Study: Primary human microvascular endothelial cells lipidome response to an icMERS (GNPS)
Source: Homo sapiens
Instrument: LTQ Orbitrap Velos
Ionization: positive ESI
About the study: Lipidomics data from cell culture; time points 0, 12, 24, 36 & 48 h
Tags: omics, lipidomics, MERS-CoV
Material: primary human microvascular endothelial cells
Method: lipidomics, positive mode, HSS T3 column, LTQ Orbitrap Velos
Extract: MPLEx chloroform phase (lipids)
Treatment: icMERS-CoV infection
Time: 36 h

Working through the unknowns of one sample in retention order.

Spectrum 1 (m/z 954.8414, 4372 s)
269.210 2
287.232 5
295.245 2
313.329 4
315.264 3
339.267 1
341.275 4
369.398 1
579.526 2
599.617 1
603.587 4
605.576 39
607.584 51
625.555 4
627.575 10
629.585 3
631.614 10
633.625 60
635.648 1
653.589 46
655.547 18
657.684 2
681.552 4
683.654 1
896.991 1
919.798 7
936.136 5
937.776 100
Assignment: Ion formula probably C61H112NO6+.

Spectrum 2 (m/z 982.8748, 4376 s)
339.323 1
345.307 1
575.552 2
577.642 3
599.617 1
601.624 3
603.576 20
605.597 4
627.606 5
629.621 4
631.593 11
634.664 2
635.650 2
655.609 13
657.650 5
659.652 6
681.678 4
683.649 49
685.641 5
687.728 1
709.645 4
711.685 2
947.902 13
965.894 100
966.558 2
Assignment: Ion formula probably C63H116NO6+. Some main peaks are unassigned, so the spectrum may be mixed.

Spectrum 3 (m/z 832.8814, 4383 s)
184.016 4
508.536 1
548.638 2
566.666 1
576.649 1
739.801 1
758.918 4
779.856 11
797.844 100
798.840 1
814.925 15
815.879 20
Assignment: Ion formula probably C56H114NO2+. (p = 0.81).
Candidates for C56H110O2 [M+NH4]+, with the chance of each: dotriacontyl tetracos-15-enoate, CCCCCCCCC=CCCCCCCCCCCCCCC(=O)OCCCCCCCCCCCCCCCCCCCCCCCCCCCCCCCC 8% | 31-methyltritriacontyl docos-13-enoate, CCCCCCCCC=CCCCCCCCCCCCC(=O)OCCCCCCCCCCCCCCCCCCCCCCCCCCCCCCC(C)CC 6% | 32-methyltritriacontyl docos-13-enoate, CCCCCCCCC=CCCCCCCCCCCCC(=O)OCCCCCCCCCCCCCCCCCCCCCCCCCCCCCCCC(C)C 5% | [(Z)-octadec-9-enyl] octatriacontanoate, CCCCCCCCC=CCCCCCCCCOC(=O)CCCCCCCCCCCCCCCCCCCCCCCCCCCCCCCCCCCCC 5% | tetratriacontyl docos-13-enoate, CCCCCCCCC=CCCCCCCCCCCCC(=O)OCCCCCCCCCCCCCCCCCCCCCCCCCCCCCCCCCC 4% | something else 72%
Peak assignments: m/z 797.844 C56H109O+ (H2O + NH3 lost)

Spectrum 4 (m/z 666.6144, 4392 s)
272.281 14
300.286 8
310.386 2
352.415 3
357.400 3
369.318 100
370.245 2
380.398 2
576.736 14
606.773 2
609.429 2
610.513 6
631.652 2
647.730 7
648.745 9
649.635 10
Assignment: Ion formula probably C45H80NO2+. This scan alone may not settle the call.

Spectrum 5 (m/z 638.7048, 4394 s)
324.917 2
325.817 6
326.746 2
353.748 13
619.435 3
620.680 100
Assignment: Likely inorganic or metal-containing ion. (p = 0.65)

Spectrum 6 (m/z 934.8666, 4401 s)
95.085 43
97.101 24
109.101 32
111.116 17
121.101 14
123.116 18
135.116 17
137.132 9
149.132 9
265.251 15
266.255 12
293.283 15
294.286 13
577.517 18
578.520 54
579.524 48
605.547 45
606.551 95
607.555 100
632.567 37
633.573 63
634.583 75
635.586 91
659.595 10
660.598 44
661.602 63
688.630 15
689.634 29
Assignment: Ion formula probably C59H114NO6+. The selected precursor is its M+2 isotope peak.

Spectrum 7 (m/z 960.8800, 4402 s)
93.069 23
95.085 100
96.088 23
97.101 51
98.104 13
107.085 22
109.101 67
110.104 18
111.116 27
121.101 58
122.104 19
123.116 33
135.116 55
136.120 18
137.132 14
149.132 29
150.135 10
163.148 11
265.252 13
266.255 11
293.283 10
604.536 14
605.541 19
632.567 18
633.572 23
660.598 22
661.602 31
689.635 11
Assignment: Ion formula probably C61H116NO6+.

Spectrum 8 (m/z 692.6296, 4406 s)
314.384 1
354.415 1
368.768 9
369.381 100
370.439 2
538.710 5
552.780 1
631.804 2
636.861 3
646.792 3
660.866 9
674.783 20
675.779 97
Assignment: The ion is C47H82NO2+. This scan alone may not settle the call. Some main peaks are unassigned, so the spectrum may be mixed.

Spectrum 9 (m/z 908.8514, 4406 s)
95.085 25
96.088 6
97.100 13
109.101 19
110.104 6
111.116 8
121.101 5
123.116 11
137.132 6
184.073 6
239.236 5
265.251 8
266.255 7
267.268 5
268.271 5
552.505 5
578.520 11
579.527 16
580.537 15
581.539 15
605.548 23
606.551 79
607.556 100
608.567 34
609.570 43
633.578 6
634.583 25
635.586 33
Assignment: Small ions: 137.132 C10H17+, 123.116 C9H15+, 121.101 C9H13+, 111.116 C8H15+, 109.101 C8H13+, 97.100 C7H13+, 95.085 C7H11+.

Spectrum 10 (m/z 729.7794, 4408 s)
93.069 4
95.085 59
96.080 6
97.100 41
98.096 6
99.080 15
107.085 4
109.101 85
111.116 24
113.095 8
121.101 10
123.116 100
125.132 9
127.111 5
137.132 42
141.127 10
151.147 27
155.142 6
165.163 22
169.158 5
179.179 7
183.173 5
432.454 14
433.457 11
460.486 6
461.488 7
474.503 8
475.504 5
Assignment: Formula candidates: C51H101O+, score 0.66. The first would be C51H100O as [M+H]+. Under C51H101O+: main product ions: 183.173 C12H23O+, 179.179 C13H23+, 169.158 C11H21O+, 165.163 C12H21+, 155.142 C10H19O+, 151.147 C11H19+, 141.127 C9H17O+, 137.132 C10H17+, 127.111 C8H15O+, 125.132 C9H17+, 123.116 C9H15+, 121.101 C9H13+, 113.095 C7H13O+, 111.116 C8H15+, 109.101 C8H13+, 107.085 C8H11+, 99.080 C6H11O+, 97.100 C7H13+, 95.085 C7H11+, 93.069 C7H9+.

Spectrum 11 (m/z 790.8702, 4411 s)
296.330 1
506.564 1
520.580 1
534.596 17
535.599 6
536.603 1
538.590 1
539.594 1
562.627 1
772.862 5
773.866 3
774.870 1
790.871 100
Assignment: [M+H]+ of C54H111NO; a weak lead is N,N-dioctadecyloctadecan-1-amine oxide, CCCCCCCCCCCCCCCCCC[N+]([O-])(CCCCCCCCCCCCCCCCCC)CCCCCCCCCCCCCCCCCC or something close to it. (p = 0.60).
Candidates for C54H111NO [M+H]+, with the chance of each: N,N-dioctadecyloctadecan-1-amine oxide, CCCCCCCCCCCCCCCCCC[N+]([O-])(CCCCCCCCCCCCCCCCCC)CCCCCCCCCCCCCCCCCC 60% | something else 40%
Peak assignments: m/z 296.330 C20H42N+ | m/z 506.564 C35H72N+ | m/z 520.580 C36H74N+ | m/z 534.596 C37H76N+ | m/z 538.590 C36H76NO+ | m/z 562.627 C39H80N+ | m/z 772.862 C54H110N+ (H2O lost) | m/z 790.871 C54H112NO+ precursor

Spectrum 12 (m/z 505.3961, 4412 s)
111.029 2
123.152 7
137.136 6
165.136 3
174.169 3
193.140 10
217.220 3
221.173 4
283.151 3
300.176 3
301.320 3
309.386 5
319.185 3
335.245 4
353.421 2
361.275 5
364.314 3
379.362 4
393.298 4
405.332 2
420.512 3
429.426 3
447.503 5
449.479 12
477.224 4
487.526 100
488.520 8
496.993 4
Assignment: Ion formula probably C30H53N2O4+. This scan alone may not settle the call.

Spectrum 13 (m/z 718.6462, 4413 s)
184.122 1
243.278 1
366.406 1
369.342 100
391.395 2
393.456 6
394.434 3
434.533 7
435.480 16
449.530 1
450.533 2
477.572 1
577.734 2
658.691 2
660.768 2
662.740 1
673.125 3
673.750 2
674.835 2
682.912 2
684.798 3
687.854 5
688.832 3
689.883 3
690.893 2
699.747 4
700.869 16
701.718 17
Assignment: Ion formula probably C49H84NO2+.

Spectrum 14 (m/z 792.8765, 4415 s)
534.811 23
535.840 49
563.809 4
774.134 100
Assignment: Ion formula probably C54H112NO+. The selected precursor is its M+2 isotope peak.

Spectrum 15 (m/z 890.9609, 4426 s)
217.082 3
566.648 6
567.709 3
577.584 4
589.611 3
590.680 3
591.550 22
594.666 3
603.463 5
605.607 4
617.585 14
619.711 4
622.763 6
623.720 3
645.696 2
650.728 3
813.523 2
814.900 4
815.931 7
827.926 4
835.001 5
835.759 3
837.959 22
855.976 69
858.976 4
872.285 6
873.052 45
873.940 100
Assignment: Ion formula probably C60H124NO2+. This scan alone may not settle the call.
